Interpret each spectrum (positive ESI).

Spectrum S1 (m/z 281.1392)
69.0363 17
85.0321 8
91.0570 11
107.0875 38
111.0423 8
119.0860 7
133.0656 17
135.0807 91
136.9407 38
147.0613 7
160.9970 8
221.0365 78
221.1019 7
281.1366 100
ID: Best ion formula, uncertain: C15H21O5+. This scan alone may not settle the call. Observed at 0.5 min.

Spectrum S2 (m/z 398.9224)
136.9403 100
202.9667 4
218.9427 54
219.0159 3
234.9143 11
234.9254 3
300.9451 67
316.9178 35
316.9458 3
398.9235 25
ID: Reads as inorganic or metal-containing ion. (p = 0.80). Observed at 0.5 min.

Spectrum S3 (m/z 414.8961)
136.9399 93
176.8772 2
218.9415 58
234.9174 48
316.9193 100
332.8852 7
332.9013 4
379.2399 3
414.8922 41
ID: Reads as inorganic or metal-containing ion. (p = 0.80). Observed at 0.5 min.

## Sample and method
Species: Homo sapiens
Study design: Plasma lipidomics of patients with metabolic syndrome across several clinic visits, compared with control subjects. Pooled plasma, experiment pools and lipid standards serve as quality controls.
Time: visit 3
Clinical group: metabolic syndrome
Material: plasma
Study: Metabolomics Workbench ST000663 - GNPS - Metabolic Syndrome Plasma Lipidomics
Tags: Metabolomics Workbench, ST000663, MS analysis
